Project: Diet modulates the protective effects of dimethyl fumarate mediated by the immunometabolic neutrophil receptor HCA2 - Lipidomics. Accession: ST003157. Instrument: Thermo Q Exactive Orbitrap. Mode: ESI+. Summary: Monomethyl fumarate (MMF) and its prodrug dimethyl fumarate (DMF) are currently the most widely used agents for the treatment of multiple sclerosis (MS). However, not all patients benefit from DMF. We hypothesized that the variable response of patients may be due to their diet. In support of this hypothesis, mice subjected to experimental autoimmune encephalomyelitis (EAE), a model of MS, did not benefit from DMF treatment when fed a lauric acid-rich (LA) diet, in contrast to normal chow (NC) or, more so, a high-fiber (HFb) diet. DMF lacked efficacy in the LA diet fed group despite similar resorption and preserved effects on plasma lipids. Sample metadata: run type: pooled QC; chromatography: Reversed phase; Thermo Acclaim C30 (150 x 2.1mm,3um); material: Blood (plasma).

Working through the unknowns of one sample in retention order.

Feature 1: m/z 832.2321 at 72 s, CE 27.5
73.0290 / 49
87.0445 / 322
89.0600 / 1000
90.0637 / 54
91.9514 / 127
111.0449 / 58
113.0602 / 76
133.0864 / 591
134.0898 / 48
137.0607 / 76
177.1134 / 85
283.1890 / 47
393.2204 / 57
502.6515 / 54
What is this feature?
Fragments with one fitting formula: 89.0600 C4H9O2+, 87.0445 C4H7O2+. Often a marker: 89.0600 (polyethylene glycol unit); isomers are possible. No formula scored well. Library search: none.

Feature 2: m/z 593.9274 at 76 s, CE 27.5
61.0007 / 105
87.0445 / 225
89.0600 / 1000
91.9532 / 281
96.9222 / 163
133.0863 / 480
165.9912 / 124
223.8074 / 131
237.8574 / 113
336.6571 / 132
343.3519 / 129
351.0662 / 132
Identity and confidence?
Fragments with one fitting formula: 89.0600 C4H9O2+, 87.0445 C4H7O2+. Often a marker: 89.0600 (polyethylene glycol unit); isomers are possible. No formula scored well. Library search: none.

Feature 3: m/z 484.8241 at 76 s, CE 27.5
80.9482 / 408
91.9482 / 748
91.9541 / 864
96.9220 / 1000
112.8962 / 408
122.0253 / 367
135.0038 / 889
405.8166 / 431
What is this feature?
Reads as inorganic or metal-containing ion. (p = 0.65)

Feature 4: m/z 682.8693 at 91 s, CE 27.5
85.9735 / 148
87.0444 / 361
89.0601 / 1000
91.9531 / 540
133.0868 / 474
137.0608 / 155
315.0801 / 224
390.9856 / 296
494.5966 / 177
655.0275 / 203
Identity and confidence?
Fragments with one fitting formula: 89.0601 C4H9O2+, 87.0444 C4H7O2+. Often a marker: 89.0601 (polyethylene glycol unit); isomers are possible. No formula scored well. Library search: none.

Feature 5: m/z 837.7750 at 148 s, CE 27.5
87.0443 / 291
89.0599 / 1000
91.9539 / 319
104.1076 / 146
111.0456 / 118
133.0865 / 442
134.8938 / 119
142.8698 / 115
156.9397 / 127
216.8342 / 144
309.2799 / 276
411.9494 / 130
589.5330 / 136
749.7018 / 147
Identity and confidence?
Fragments with one fitting formula: 111.0456 C6H7O2+, 104.1076 C5H14NO+, 89.0599 C4H9O2+, 87.0443 C4H7O2+. Often a marker: 89.0599 (polyethylene glycol unit); isomers are possible. No formula scored well. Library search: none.

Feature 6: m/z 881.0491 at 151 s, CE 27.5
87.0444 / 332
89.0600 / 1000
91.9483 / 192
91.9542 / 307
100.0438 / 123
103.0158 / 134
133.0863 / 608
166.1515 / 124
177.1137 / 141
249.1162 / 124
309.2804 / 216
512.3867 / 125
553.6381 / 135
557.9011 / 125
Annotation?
Fragments with one fitting formula: 89.0600 C4H9O2+, 87.0444 C4H7O2+. Often a marker: 89.0600 (polyethylene glycol unit); isomers are possible. No formula scored well. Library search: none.

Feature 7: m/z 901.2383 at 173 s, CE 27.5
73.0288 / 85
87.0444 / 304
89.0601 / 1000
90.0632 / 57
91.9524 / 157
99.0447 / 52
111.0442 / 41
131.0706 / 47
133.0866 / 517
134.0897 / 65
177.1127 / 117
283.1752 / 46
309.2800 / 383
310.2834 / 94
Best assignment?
Fragments with one fitting formula: 89.0601 C4H9O2+, 87.0444 C4H7O2+, 73.0288 C3H5O2+. Often a marker: 89.0601 (polyethylene glycol unit); isomers are possible. No formula scored well. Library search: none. The spectrum may be mixed.

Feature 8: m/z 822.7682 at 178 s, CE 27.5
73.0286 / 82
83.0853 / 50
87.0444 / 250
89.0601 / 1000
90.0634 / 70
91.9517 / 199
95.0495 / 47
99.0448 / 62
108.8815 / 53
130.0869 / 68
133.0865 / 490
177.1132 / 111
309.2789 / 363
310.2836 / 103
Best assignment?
Fragments with one fitting formula: 89.0601 C4H9O2+, 87.0444 C4H7O2+, 83.0853 C6H11+, 73.0286 C3H5O2+. Often a marker: 89.0601 (polyethylene glycol unit); isomers are possible. No formula scored well. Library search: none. The spectrum may be mixed.

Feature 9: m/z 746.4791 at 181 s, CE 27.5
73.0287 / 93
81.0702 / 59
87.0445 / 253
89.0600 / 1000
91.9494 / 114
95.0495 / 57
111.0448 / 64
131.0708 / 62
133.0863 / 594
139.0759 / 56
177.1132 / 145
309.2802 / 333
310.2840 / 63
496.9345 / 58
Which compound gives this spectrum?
Fragments with one fitting formula: 89.0600 C4H9O2+, 87.0445 C4H7O2+, 81.0702 C6H9+, 73.0287 C3H5O2+. Often a marker: 89.0600 (polyethylene glycol unit); isomers are possible. No formula scored well. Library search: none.

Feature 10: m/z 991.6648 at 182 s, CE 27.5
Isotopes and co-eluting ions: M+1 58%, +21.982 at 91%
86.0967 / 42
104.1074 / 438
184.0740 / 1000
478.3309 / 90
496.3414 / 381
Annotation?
A weak lead: LPC 16:0, C24H50NO7P, [2M+H]+. This ion alone may not settle the call. (p = 0.58).
Fragment ions: m/z 184.0740 C5H15NO4P+ | m/z 104.1074 C5H14NO+ | m/z 86.0967 C5H12N+

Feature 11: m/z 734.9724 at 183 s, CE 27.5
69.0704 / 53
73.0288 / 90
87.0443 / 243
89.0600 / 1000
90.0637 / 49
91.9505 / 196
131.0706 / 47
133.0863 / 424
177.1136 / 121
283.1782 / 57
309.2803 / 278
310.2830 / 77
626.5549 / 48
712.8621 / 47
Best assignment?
Fragments with one fitting formula: 89.0600 C4H9O2+, 87.0443 C4H7O2+, 73.0288 C3H5O2+, 69.0704 C5H9+. Often a marker: 89.0600 (polyethylene glycol unit); isomers are possible. No formula scored well. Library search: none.

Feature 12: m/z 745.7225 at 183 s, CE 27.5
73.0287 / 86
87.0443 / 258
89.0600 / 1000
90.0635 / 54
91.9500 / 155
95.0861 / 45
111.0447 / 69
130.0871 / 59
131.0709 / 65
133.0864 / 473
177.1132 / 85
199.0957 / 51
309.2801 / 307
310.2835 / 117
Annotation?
Fragments with one fitting formula: 89.0600 C4H9O2+, 87.0443 C4H7O2+, 73.0287 C3H5O2+. Often a marker: 89.0600 (polyethylene glycol unit); isomers are possible. No formula scored well. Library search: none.

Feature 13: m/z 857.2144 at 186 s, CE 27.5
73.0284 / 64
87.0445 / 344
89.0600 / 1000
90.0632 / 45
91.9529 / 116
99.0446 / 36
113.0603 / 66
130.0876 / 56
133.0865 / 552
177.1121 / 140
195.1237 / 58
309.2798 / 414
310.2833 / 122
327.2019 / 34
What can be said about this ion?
Fragments with one fitting formula: 130.0876 C6H12NO2+, 89.0600 C4H9O2+, 87.0445 C4H7O2+, 73.0284 C3H5O2+. Often a marker: 89.0600 (polyethylene glycol unit); isomers are possible. No formula scored well. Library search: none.

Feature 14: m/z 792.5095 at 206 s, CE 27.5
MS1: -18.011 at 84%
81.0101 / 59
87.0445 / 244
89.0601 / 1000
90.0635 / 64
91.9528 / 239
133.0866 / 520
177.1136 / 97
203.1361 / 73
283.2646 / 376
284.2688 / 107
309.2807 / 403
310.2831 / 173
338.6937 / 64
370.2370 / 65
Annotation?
Fragments with one fitting formula: 89.0601 C4H9O2+, 87.0445 C4H7O2+. Often a marker: 89.0601 (polyethylene glycol unit); isomers are possible. No formula scored well. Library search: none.

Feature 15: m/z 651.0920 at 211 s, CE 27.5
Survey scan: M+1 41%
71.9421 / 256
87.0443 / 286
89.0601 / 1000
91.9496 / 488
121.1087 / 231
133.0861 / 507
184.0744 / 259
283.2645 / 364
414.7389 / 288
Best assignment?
Fragments with one fitting formula: 89.0601 C4H9O2+, 87.0443 C4H7O2+. Often a marker: 89.0601 (polyethylene glycol unit); isomers are possible. No formula scored well. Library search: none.

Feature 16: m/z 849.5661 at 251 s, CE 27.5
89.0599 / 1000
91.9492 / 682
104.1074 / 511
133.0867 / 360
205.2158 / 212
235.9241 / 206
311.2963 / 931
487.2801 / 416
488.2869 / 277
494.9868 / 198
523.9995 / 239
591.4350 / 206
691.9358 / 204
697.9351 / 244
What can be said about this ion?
Fragments with one fitting formula: 104.1074 C5H14NO+, 89.0599 C4H9O2+. Often a marker: 104.1074 (choline), 89.0599 (polyethylene glycol unit); isomers are possible. No formula scored well. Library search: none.

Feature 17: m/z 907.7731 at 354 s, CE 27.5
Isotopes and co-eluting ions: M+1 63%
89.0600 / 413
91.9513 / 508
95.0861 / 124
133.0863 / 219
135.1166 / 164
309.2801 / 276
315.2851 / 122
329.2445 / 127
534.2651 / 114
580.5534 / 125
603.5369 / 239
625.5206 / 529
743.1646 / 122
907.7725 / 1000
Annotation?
Ion formula probably C59H103O6+.
Fragment ions: m/z 907.7725 precursor | m/z 625.5206 C41H69O4+ | m/z 603.5369 C39H71O4+ | m/z 309.2801 C20H37O2+ | m/z 135.1166 C10H15+ | m/z 95.0861 C7H11+

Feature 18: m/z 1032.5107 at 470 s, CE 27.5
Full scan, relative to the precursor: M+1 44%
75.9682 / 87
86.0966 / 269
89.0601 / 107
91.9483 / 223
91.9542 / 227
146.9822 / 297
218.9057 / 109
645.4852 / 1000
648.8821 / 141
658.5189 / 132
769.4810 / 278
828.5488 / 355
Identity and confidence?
Fragments with one fitting formula: 89.0601 C4H9O2+, 86.0966 C5H12N+. Often a marker: 86.0966 (leucine or isoleucine immonium); isomers are possible. No formula scored well. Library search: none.

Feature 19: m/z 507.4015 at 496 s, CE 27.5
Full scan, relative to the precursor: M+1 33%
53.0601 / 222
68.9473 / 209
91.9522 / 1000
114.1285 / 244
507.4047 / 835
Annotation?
Ion formula C29H56NaO5+; adduct and structure open. This scan alone may not settle the call. Some main peaks are unassigned, so the spectrum may be mixed.

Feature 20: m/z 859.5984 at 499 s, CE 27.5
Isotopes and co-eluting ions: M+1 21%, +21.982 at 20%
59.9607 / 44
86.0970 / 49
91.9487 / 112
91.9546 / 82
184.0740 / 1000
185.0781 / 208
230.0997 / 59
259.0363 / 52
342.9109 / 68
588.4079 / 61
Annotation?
Likely the lipid PC 42:8 (C50H84NO8P, [M+H]+). The selected precursor is its M+1 isotope peak. (p = 0.82)

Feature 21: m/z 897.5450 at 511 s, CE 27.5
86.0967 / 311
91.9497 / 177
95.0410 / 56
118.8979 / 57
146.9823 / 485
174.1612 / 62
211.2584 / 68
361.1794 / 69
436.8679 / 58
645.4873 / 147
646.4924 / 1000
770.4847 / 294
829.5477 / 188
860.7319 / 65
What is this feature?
Fragments with one fitting formula: 174.1612 C8H20N3O+, 86.0967 C5H12N+. Often a marker: 86.0967 (leucine or isoleucine immonium); isomers are possible. No formula scored well. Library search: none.

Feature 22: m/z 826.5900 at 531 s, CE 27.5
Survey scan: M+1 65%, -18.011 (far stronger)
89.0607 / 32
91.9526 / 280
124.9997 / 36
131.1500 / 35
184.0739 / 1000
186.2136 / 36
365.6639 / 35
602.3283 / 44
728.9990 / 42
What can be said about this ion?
Ion formula probably C46H85NO9P+. (p = 0.61).
Fragment ions: m/z 184.0739 C5H15NO4P+

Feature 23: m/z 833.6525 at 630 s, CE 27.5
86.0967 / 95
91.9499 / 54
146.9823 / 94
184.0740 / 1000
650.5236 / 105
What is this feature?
A weak lead: SM 44:6;O2, C49H89N2O6P, [M+H]+. (p = 0.58) The spectrum may be mixed.
Fragment ions: m/z 184.0740 C5H15NO4P+ | m/z 86.0967 C5H12N+

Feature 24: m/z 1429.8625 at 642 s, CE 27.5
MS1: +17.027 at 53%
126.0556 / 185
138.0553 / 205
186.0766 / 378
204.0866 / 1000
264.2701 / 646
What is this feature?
Likely formula C69H125N3O27 ([M+H]+, ion C69H126N3O27+). The selected precursor is its M+1 isotope peak. (p = 0.71)

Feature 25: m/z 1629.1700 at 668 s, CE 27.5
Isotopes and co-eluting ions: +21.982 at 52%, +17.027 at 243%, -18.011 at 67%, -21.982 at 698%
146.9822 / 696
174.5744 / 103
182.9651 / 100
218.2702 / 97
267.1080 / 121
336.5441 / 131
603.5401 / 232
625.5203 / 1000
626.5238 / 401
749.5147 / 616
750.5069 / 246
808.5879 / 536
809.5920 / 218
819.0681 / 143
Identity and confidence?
Ion formula probably C92H164N3O16P2+. This ion alone may not settle the call. Some main peaks are unassigned, so the spectrum may be mixed.

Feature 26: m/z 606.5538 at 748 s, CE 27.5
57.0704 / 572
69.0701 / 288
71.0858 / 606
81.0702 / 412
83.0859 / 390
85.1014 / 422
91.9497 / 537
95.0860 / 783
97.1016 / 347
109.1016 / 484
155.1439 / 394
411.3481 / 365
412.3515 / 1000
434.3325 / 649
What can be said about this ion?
Ion formula C39H73O4+; adduct and structure open. Likely class: Glycerolipids. The selected precursor is its M+1 isotope peak. (p = 0.92) The spectrum may be mixed.

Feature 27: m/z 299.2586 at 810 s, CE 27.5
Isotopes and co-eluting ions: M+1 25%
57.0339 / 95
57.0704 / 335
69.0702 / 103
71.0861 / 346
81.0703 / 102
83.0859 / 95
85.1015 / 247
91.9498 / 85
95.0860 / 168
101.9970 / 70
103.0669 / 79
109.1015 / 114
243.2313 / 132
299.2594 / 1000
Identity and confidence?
Likely the lipid MG 15:0 (C18H36O4, [M+H-H2O]+). (p = 0.79).
Fragment ions: m/z 299.2594 precursor | m/z 243.2313 C15H31O2+ (loss of C3H4O) | m/z 109.1015 C8H13+ (loss of C10H22O3) | m/z 95.0860 C7H11+ | m/z 85.1015 C6H13+ | m/z 83.0859 C6H11+ | m/z 81.0703 C6H9+ | m/z 71.0861 C5H11+ | m/z 69.0702 C5H9+ | m/z 57.0704 C4H9+ | m/z 57.0339 C3H5O+

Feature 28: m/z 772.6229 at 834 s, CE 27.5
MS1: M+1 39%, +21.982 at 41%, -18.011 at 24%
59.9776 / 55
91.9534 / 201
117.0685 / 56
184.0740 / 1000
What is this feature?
Likely the lipid PC O-36:2 (C44H86NO7P, [M+H]+). (p = 0.81).
Fragment ions: m/z 184.0740 C5H15NO4P+

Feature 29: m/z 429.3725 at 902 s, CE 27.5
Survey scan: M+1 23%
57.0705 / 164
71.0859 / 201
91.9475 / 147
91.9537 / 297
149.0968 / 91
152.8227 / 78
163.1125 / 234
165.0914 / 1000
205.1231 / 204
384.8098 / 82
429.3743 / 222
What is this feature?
Ion formula probably C29H49O2+. (p = 0.71).
Fragment ions: m/z 429.3743 precursor | m/z 205.1231 C13H17O2+ | m/z 165.0914 C10H13O2+ | m/z 163.1125 C11H15O+ | m/z 149.0968 C10H13O+ | m/z 71.0859 C5H11+ | m/z 57.0705 C4H9+
